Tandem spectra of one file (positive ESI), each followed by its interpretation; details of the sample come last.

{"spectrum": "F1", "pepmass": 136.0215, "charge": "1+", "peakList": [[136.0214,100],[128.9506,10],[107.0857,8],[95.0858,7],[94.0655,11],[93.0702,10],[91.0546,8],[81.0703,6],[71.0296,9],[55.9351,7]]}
Ion formula probably C7H6NS+. This spectrum alone may not be enough to confirm it. tR 36.7 min.

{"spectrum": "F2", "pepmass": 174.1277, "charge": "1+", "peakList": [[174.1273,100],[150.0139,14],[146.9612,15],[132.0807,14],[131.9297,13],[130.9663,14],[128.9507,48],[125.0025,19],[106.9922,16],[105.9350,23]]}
Ion formula probably C12H16N+. This spectrum alone may not be enough to confirm it. Much of the strong signal is not assigned to this ion. tR 36.7 min.

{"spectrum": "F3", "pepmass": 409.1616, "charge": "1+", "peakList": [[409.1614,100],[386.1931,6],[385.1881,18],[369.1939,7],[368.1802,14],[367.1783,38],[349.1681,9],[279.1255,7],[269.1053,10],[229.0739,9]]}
Ion formula C22H26NaO6+; adduct and structure open. Another ion of the same compound would help confirm this. tR 36.8 min.

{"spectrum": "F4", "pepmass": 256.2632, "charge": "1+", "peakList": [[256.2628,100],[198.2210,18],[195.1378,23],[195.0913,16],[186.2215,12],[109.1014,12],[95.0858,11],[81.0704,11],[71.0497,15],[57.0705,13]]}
Ion formula probably C16H34NO+. tR 36.8 min.
Annotated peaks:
- 57.0705: C4H9+
- 71.0497: C4H7O+
- 81.0704: C6H9+
- 95.0858: C7H11+
- 109.1014: C8H13+
- 186.2215: C12H28N+
- 198.2210: C13H28N+
- 256.2628: C16H34NO+ (precursor)

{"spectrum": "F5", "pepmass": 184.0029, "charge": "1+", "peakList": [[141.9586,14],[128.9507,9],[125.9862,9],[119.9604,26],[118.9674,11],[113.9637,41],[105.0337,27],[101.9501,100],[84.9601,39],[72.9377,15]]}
Likely inorganic or metal-containing ion. tR 36.8 min.

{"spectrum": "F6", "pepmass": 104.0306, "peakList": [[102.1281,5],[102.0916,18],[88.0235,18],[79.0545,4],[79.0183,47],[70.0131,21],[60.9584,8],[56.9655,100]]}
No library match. Formula: undetermined. tR 36.8 min.

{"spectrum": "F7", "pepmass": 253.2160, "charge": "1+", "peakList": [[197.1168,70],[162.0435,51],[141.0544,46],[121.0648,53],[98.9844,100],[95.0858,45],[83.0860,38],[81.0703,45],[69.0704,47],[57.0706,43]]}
Ion formula C16H29O2+; adduct and structure open. tR 36.8 min.
Annotated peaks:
- 57.0706: C4H9+
- 69.0704: C5H9+
- 81.0703: C6H9+
- 83.0860: C6H11+
- 95.0858: C7H11+
- 121.0648: C8H9O+

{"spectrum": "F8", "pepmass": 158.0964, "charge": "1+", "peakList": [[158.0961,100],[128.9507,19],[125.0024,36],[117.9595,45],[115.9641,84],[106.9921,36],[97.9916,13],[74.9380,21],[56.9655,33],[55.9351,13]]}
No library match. Formula: undetermined. tR 36.9 min.

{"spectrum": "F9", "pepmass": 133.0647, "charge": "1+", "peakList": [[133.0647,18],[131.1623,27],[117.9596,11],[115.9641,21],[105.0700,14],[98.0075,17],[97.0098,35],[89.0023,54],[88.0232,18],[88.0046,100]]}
Ion formula probably C9H9O+. This spectrum alone may not be enough to confirm it. Much of the strong signal is not assigned to this ion. tR 36.9 min.

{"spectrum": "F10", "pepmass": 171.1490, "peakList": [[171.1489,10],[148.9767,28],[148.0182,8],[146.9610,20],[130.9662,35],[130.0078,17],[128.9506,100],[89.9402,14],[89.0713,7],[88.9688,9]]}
Ion formula probably C9H19N2O+. This spectrum alone may not be enough to confirm it. Much of the strong signal is not assigned to this ion. tR 36.9 min.

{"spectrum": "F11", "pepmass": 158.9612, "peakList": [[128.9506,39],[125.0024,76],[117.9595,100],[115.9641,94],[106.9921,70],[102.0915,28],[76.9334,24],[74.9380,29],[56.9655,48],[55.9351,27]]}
Likely inorganic or metal-containing ion. tR 36.9 min.

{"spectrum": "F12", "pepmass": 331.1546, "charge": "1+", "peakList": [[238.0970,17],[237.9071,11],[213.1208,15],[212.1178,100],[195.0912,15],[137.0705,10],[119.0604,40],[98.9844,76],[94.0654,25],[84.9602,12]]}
Ion formula probably C20H19N4O+. Likely class: Benzene and substituted derivatives. tR 36.9 min.
Annotated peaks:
- 94.0654: C6H8N+
- 119.0604: C7H7N2+
- 137.0705: C7H9N2O+
- 195.0912: C13H11N2+
- 212.1178: C13H14N3+
- 238.0970: C14H12N3O+
Structure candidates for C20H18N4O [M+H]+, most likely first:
- 34% 1-(N,N'-diphenylcarbamimidoyl)-3-phenylurea, O=C(NC(=Nc1ccccc1)Nc1ccccc1)Nc1ccccc1
- 66% none of these

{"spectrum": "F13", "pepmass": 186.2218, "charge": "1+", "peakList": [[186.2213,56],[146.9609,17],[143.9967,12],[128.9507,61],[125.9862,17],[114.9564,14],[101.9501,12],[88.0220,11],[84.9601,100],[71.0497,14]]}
Likely inorganic or metal-containing ion. tR 36.9 min.

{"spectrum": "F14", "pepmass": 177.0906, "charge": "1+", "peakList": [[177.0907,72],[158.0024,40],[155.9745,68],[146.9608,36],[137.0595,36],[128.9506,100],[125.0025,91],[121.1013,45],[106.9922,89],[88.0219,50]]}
Ion formula probably C11H13O2+. Much of the strong signal is not assigned to this ion. tR 36.9 min.

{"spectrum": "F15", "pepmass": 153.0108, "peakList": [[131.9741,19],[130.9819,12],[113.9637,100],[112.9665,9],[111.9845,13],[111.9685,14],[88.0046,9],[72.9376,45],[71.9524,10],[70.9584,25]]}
Likely inorganic or metal-containing ion. tR 36.9 min.

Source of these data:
Sample origin: Nelumbo nucifera
MS platform: Q Exactive
Study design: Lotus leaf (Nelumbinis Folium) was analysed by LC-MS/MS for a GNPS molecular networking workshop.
Material: leaf
Method: Q Exactive
Project: Workshop molecular network
Accession: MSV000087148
